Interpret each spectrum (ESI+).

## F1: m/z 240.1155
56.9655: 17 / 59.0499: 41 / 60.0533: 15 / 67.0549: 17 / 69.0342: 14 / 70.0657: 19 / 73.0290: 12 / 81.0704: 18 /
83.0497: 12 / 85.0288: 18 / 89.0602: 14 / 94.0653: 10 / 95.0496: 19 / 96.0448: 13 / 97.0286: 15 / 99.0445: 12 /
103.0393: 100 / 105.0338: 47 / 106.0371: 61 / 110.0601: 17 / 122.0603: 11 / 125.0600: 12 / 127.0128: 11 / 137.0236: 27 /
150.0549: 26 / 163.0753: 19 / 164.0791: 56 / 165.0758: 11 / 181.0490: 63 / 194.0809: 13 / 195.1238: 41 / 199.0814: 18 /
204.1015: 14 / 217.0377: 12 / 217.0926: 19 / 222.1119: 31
By mass alone: 94.0653 C6H8N+, 83.0497 C5H7O+, 81.0704 C6H9+, 70.0657 C4H8N+, 69.0342 C4H5O+, 67.0549 C5H7+, 59.0499 C3H7O+. Possible markers: 70.0657 (proline immonium). RT = 30 s

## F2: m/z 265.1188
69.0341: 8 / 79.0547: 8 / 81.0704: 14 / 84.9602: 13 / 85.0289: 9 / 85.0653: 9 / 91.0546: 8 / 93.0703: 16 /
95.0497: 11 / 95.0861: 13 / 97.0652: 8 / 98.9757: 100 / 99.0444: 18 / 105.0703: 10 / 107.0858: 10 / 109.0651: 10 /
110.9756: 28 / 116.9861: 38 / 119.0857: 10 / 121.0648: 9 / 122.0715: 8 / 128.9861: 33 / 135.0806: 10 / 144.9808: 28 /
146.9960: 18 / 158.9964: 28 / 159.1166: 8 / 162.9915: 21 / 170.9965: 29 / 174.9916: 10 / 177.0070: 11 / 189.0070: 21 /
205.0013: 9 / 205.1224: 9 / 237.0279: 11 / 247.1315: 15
Composition C13H17N2O4+; not identified further. This scan alone may not settle the call. Much of the strong signal is not assigned to this ion. RT = 30 s

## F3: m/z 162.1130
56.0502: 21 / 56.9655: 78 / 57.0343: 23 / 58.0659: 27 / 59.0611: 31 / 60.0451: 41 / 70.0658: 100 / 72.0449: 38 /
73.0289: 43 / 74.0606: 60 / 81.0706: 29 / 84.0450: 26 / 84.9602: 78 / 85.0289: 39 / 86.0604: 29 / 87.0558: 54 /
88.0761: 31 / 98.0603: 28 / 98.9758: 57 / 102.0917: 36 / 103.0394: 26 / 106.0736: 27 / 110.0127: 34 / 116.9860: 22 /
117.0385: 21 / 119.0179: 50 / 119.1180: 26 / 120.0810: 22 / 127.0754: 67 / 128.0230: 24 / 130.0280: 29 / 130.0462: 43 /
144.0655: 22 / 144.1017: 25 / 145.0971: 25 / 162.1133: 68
Composition C7H16NO3+; not identified further. RT = 33 s

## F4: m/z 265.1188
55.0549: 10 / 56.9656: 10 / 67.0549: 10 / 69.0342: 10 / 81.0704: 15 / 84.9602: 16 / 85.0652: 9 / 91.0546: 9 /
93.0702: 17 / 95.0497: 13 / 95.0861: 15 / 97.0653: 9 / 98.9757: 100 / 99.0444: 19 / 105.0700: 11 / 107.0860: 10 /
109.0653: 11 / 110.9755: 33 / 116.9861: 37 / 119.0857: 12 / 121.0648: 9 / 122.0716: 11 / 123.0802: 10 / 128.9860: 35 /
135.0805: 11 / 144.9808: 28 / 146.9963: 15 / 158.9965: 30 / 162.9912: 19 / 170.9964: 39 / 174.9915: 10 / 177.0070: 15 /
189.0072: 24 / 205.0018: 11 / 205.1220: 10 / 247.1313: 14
Composition C13H17N2O4+; not identified further. This scan alone may not settle the call. Much of the strong signal is not assigned to this ion. RT = 31 s

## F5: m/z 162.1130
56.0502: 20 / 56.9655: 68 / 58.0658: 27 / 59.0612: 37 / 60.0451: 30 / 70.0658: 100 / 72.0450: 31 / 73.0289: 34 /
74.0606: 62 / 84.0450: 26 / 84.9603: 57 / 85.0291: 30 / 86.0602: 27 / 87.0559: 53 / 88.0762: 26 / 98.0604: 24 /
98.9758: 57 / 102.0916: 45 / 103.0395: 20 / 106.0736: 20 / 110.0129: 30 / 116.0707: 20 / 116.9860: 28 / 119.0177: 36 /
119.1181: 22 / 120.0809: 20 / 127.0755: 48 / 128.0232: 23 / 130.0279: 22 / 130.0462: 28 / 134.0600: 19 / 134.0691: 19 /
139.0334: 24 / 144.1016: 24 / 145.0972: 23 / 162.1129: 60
Composition C7H16NO3+; not identified further. RT = 33 s

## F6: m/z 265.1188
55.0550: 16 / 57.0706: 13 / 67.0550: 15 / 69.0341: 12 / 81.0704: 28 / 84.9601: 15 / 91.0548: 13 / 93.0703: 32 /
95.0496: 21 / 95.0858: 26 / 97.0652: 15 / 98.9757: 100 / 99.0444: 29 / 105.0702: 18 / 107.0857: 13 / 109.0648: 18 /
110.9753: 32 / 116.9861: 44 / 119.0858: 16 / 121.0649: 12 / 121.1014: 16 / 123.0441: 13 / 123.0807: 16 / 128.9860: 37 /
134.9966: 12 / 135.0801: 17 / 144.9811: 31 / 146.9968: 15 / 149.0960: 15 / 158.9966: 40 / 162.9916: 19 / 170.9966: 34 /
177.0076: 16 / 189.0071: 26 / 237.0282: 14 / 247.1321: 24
Composition C13H17N2O4+; not identified further. This scan alone may not settle the call. RT = 33 s

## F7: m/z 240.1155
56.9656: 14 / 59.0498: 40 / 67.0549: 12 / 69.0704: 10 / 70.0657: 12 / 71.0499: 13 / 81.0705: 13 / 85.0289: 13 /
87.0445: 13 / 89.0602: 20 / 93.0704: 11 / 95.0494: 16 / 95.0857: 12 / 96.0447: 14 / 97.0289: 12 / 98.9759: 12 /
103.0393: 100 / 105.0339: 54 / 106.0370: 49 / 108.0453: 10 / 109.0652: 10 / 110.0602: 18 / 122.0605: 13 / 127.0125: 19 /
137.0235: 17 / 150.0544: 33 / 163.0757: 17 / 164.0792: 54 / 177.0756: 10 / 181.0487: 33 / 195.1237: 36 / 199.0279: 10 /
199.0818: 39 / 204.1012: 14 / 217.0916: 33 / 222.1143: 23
By mass alone: 108.0453 C6H6NO+, 95.0857 C7H11+, 93.0704 C7H9+, 81.0705 C6H9+, 71.0499 C4H7O+, 70.0657 C4H8N+, 69.0704 C5H9+, 67.0549 C5H7+, 59.0498 C3H7O+. RT = 31 s

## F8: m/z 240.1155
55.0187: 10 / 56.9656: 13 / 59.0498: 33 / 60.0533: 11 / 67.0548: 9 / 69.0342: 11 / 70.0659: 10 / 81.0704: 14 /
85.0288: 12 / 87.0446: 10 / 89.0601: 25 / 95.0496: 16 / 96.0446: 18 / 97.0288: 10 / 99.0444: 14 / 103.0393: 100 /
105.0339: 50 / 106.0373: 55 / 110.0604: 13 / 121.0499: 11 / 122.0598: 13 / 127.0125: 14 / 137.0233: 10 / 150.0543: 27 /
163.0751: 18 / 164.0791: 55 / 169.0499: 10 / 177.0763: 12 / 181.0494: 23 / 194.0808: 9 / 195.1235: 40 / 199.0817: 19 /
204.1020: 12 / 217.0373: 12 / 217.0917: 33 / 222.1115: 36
By mass alone: 81.0704 C6H9+, 70.0659 C4H8N+, 69.0342 C4H5O+, 67.0548 C5H7+, 59.0498 C3H7O+, 55.0187 C3H3O+. RT = 31 s

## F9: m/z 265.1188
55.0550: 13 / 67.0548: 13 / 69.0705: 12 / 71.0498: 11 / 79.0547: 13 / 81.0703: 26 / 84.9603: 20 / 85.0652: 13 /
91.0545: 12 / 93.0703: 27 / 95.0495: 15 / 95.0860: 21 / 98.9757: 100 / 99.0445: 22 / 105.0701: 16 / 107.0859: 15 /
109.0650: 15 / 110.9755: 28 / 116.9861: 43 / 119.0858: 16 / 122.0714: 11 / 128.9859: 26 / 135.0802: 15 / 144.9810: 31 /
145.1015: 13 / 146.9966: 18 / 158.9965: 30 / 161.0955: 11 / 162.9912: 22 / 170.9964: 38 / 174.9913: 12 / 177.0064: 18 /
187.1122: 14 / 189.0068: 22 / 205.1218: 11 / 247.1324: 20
Composition C13H17N2O4+; not identified further. This scan alone may not settle the call. RT = 33 s

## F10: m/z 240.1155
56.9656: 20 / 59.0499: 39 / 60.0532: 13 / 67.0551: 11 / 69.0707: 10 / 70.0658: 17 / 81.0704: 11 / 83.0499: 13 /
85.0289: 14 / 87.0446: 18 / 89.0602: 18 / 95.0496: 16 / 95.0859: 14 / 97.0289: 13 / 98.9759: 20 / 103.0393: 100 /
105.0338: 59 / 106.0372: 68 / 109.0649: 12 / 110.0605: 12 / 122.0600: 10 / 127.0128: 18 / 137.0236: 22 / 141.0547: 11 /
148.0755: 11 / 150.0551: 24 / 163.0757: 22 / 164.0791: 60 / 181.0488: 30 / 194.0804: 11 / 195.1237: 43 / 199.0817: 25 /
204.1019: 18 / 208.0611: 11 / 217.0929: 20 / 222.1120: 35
By mass alone: 95.0859 C7H11+, 83.0499 C5H7O+, 81.0704 C6H9+, 70.0658 C4H8N+, 69.0707 C5H9+, 67.0551 C5H7+, 59.0499 C3H7O+. Possible markers: 70.0658 (proline immonium). RT = 30 s

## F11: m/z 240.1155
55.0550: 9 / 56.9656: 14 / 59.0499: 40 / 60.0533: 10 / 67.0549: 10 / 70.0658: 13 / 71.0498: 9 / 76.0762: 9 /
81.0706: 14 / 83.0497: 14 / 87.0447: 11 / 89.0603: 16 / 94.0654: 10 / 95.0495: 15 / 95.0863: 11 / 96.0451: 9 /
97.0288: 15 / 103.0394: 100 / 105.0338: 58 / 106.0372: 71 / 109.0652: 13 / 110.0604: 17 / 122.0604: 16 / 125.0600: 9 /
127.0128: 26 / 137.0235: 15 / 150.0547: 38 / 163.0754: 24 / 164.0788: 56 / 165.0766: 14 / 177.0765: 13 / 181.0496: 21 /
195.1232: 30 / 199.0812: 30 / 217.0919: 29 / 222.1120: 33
By mass alone: 96.0451 C5H6NO+, 95.0863 C7H11+, 94.0654 C6H8N+, 83.0497 C5H7O+, 81.0706 C6H9+, 76.0762 C3H10NO+, 71.0498 C4H7O+, 70.0658 C4H8N+, 67.0549 C5H7+, 59.0499 C3H7O+, 55.0550 C4H7+. RT = 32 s

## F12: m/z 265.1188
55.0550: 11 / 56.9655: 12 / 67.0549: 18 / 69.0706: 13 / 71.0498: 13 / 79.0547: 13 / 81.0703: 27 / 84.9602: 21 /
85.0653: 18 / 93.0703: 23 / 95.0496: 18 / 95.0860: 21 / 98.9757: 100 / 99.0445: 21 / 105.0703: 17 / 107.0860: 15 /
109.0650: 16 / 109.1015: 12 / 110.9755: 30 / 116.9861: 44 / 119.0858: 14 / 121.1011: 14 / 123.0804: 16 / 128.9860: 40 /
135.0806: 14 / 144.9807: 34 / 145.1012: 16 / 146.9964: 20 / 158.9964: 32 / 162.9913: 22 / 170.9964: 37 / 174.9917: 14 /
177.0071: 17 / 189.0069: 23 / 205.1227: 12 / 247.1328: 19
Composition C13H17N2O4+; not identified further. This scan alone may not settle the call. RT = 32 s

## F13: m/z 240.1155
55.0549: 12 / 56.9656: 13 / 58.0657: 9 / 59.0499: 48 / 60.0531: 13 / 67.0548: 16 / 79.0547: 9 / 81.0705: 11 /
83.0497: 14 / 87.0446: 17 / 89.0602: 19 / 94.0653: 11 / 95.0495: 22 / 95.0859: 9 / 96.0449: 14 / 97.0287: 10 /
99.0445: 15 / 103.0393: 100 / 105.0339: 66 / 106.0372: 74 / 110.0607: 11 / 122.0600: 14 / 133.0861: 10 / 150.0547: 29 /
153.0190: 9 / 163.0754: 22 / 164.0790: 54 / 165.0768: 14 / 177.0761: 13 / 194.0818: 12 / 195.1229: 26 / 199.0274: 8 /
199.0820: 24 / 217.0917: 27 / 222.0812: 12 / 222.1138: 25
By mass alone: 110.0607 C6H8NO+, 95.0859 C7H11+, 94.0653 C6H8N+, 81.0705 C6H9+, 79.0547 C6H7+, 67.0548 C5H7+, 59.0499 C3H7O+, 58.0657 C3H8N+, 55.0549 C4H7+. RT = 33 s

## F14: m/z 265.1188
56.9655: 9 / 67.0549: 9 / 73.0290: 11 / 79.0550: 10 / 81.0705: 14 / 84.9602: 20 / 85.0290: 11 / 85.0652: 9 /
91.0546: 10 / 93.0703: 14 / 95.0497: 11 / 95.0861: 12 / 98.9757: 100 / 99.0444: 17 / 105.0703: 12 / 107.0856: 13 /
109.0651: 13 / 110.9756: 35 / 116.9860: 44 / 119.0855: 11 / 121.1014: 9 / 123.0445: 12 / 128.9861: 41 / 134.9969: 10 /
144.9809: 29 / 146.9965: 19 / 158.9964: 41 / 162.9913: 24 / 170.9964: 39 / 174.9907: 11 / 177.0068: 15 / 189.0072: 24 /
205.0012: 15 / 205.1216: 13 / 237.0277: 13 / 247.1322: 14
Composition C13H17N2O4+; not identified further. This scan alone may not settle the call. Much of the strong signal is not assigned to this ion. RT = 30 s

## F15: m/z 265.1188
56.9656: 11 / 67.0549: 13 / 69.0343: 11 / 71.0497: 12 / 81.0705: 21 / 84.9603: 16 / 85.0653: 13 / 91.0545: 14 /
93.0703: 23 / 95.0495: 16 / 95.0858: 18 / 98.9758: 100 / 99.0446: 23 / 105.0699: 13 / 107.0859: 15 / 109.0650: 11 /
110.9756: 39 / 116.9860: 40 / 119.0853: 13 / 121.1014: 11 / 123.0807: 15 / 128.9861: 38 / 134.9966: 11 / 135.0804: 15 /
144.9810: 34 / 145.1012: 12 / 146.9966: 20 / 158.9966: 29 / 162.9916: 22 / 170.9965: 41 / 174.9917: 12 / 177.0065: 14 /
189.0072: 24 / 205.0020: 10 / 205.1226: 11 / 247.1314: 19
Composition C13H17N2O4+; not identified further. This scan alone may not settle the call. Much of the strong signal is not assigned to this ion. RT = 32 s

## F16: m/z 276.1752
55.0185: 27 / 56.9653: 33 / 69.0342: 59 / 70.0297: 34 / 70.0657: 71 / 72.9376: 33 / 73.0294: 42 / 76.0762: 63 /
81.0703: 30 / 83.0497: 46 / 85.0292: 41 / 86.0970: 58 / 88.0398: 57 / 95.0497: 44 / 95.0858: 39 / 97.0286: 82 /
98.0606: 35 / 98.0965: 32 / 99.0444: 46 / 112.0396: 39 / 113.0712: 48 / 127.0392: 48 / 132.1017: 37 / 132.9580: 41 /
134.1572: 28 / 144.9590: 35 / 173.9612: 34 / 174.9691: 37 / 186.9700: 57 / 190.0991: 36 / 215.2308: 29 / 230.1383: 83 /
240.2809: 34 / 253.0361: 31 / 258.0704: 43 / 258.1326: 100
Reads as inorganic or metal-containing ion. This scan alone may not settle the call. Confidence 0.78. RT = 30 s

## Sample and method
Source given for the study: chemicals
Acquired on: Q Exactive Plus
Study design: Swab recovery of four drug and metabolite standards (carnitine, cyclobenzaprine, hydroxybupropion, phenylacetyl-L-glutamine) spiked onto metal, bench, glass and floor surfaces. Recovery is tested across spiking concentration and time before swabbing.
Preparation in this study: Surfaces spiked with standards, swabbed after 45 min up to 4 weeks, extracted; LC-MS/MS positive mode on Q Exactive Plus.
Run details: time: 45 min; dose: 0.1 uM; material: carnitine; setting: Floor surface
Study: Swabbing Project Massive Documents data
Tags: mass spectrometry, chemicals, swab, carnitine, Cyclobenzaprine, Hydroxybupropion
